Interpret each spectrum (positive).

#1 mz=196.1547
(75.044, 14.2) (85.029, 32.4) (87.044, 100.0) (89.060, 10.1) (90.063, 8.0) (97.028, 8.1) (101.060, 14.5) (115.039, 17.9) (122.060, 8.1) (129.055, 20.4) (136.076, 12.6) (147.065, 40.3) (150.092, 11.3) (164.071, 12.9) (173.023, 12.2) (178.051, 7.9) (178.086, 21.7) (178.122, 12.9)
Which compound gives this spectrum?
No annotation. Eluted at 65 s.

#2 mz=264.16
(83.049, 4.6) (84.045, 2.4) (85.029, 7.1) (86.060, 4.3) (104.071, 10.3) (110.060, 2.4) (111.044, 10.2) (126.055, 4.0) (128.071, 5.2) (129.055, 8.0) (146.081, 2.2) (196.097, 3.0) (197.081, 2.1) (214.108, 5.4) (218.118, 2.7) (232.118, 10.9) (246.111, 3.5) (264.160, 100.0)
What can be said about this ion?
Small ions: 146.081 C6H12NO3+, 129.055 C6H9O3+, 128.071 C6H10NO2+, 126.055 C6H8NO2+, 111.044 C6H7O2+, 110.060 C6H8NO+, 104.071 C4H10NO2+, 86.060 C4H8NO+, 85.029 C4H5O2+, 84.045 C4H6NO+, 83.049 C5H7O+. Commonly read as 84.045 (glutamate or glutamine fragment), though other structures fit. Eluted at 65 s.

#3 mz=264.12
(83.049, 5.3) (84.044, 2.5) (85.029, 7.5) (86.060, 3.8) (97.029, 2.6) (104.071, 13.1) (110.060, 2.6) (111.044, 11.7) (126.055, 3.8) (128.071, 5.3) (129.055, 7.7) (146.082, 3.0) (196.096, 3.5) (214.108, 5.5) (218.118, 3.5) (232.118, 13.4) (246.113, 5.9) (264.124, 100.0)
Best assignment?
Small ions: 146.082 C6H12NO3+, 129.055 C6H9O3+, 128.071 C6H10NO2+, 126.055 C6H8NO2+, 111.044 C6H7O2+, 110.060 C6H8NO+, 104.071 C4H10NO2+, 97.029 C5H5O2+, 86.060 C4H8NO+, 85.029 C4H5O2+, 84.044 C4H6NO+, 83.049 C5H7O+. Commonly read as 84.044 (glutamate or glutamine fragment), though other structures fit. Eluted at 65 s.

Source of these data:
Source given for the study: environmental samples
Acquired on: Q Exactive
This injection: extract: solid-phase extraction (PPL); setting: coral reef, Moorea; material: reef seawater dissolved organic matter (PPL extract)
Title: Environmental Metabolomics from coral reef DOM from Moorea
